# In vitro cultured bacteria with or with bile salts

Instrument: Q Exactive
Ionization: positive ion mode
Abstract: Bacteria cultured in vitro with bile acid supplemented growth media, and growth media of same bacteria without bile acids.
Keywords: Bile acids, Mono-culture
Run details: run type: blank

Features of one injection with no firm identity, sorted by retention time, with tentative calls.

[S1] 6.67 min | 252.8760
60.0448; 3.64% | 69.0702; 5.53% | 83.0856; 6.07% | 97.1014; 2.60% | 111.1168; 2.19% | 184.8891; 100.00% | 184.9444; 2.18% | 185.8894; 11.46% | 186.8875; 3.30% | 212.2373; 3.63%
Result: Unknown.

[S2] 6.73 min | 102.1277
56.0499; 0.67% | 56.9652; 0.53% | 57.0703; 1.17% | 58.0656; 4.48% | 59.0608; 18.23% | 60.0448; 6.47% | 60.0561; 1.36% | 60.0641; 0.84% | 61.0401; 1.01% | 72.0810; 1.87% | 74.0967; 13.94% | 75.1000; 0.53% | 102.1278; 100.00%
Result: Ion formula C6H16N+; adduct and structure open.

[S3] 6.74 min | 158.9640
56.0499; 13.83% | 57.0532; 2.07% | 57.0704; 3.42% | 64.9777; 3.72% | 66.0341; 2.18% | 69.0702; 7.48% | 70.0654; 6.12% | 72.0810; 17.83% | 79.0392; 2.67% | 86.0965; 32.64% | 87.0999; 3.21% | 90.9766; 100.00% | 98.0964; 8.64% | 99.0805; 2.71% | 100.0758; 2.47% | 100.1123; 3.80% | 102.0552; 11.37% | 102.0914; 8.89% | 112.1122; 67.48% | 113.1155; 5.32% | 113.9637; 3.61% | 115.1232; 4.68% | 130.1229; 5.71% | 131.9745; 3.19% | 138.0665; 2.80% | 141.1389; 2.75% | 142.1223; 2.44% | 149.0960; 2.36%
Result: Unknown.

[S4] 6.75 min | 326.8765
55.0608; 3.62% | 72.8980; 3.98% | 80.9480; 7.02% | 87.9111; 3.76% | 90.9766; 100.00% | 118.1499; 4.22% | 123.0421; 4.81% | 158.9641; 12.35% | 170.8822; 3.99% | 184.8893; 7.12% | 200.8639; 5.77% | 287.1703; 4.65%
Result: Reads as inorganic or metal-containing ion. Estimated probability 0.80.

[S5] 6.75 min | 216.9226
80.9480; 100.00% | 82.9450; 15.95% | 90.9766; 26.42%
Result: Likely salt cluster ion: C2O2ClF3Na3+. Estimated probability 0.97.

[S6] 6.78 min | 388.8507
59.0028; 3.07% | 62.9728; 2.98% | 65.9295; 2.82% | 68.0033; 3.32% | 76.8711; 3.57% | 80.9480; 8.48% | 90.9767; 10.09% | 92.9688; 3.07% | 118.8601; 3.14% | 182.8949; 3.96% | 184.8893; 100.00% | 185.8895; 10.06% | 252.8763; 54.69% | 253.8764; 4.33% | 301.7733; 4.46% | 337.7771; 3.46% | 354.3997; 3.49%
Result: Reads as inorganic or metal-containing ion. Estimated probability 0.80.

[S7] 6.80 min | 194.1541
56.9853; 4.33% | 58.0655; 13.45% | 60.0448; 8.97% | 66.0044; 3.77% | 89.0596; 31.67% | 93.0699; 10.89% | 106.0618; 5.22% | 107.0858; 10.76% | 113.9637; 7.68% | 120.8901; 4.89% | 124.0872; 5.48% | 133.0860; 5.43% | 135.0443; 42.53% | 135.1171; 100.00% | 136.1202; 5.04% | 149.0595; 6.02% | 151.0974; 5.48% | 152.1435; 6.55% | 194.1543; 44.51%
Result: Ion C12H20NO+, likely [M+H]+ of C12H19NO; structure open. A better scan would help confirm this. Estimated probability 0.79.
Assigned peaks: 58.0655: C3H8N+; 60.0448: C2H6NO+; 93.0699: C7H9+; 107.0858: C8H11+ loss of C4H9NO; 135.1171: C10H15+ loss of C2H5NO; 152.1435: C10H18N+ loss of C2H2O; 194.1543: C12H20NO+ precursor

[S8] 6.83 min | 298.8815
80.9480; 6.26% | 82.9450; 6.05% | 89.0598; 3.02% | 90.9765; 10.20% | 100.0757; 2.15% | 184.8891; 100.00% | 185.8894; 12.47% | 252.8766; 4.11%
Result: Reads as inorganic or metal-containing ion. Estimated probability 0.80.

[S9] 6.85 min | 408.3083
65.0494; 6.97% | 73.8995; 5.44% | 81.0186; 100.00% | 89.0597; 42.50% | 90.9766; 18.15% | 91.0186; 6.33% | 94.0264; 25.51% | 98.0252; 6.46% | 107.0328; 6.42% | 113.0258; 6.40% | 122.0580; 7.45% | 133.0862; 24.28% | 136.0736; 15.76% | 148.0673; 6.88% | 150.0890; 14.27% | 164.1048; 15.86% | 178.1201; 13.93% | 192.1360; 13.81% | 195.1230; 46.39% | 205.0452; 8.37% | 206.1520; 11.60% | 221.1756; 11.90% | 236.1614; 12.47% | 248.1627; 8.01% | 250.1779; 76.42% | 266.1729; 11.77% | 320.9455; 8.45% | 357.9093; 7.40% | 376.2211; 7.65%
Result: Tentative composition C22H43NNaO4+. Estimated probability 0.67.
Assigned peaks: 81.0186: CH5O4+; 94.0264: C3H5NNaO+; 122.0580: C5H9NNaO+; 136.0736: C6H11NNaO+; 150.0890: C7H13NNaO+; 164.1048: C8H15NNaO+; 178.1201: C9H17NNaO+; 192.1360: C10H19NNaO+; 206.1520: C11H21NNaO+; 221.1756: C11H25O4+; 236.1614: C12H23NNaO2+; 248.1627: C13H23NNaO2+; 250.1779: C13H25NNaO2+; 266.1729: C13H25NNaO3+

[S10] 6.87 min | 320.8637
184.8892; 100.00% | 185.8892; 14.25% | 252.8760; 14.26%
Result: Reads as inorganic or metal-containing ion. Estimated probability 0.80.

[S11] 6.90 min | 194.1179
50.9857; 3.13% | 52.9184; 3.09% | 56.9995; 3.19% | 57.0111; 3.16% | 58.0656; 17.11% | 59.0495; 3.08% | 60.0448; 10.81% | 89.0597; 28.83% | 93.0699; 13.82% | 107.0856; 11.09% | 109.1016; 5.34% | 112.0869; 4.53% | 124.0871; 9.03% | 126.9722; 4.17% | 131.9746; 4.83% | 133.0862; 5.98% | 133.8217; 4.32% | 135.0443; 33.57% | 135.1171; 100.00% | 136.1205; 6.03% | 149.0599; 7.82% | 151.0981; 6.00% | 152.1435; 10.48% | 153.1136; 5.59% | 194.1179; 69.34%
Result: Tentative composition C11H16NO2+. Estimated probability 0.80.
Assigned peaks: 58.0656: C3H8N+; 60.0448: C2H6NO+; 93.0699: C7H9+; 107.0856: C8H11+ loss of C3H5NO2; 109.1016: C8H13+ loss of C3H3NO2; 135.0443: C8H7O2+ loss of C3H9N; 135.1171: C10H15+ loss of CHNO2; 149.0599: C9H9O2+ loss of C2H7N; 194.1179: C11H16NO2+ precursor
Ranked candidates: (3-carboxyphenyl)methyl-trimethylazanium, C[N+](C)(C)Cc1cccc(C(=O)O)c1 as [M]+: 0.30; (4-carboxyphenyl)methyl-trimethylazanium, C[N+](C)(C)Cc1ccc(C(=O)O)cc1 as [M]+: 0.17; 1,3-Benzodioxolylbutanamine, CCC(N)Cc1ccc2c(c1)OCO2 as [M+H]+: 0.07; not listed: 0.46

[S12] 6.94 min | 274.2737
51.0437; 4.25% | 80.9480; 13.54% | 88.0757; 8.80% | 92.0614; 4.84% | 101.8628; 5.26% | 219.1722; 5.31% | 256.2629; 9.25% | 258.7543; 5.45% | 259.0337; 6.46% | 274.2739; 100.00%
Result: Ion formula C16H36NO2+; adduct and structure open.

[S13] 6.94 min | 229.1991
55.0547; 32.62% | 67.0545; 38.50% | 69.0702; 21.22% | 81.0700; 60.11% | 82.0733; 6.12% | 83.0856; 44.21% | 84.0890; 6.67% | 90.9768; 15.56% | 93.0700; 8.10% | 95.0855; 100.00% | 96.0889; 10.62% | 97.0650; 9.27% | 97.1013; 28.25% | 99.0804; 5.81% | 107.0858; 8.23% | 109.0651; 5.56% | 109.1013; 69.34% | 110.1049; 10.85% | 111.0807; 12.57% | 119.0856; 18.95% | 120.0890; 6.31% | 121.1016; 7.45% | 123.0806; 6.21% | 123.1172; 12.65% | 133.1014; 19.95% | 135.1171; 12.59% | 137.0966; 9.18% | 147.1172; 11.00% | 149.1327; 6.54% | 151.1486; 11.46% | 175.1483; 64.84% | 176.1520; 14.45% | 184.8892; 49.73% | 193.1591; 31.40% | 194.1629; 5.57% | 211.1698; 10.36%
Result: Ion formula C13H26NO2+; adduct and structure open. Likely class: Fatty Acyls. What was isolated is the M+1 isotope of that ion. Estimated probability 0.98.

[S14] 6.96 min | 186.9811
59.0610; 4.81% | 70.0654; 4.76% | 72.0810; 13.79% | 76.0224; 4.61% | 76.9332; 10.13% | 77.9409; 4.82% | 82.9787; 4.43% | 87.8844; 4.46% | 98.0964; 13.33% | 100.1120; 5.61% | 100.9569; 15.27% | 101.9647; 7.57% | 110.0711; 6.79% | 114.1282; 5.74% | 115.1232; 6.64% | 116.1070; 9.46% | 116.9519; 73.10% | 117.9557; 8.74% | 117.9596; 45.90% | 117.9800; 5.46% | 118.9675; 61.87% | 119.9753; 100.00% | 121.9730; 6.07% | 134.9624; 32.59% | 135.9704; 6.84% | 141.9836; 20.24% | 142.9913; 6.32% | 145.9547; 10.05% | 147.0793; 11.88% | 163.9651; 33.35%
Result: Reads as inorganic or metal-containing ion. Estimated probability 0.80.

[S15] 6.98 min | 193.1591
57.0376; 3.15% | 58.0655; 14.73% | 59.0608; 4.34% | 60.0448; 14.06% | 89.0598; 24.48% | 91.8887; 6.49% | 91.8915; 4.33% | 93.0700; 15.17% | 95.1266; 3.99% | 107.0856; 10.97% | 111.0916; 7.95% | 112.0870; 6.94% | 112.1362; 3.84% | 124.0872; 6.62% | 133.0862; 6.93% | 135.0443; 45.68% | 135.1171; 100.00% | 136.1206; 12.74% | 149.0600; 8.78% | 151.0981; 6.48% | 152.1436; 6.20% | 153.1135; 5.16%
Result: Ion C13H21O+, likely [M+H]+ of C13H20O; structure open. A better scan would help confirm this. Estimated probability 0.75.
Assigned peaks: 93.0700: C7H9+; 107.0856: C8H11+ loss of C5H10O; 135.1171: C10H15+ loss of C3H6O
Ranked candidates for C13H20O [M+H]+: gamma-ionone, C=C1CCCC(C)(C)C1C=CC(C)=O: 0.15; beta-ionone, CC(=O)C=CC1=C(C)CCCC1(C)C: 0.08; Ionone, CC(=O)C=CC1C(C)=CCCC1(C)C: 0.07; CC(=O)CCC1=C(C)C=CCC1(C)C: 0.06; not listed: 0.64
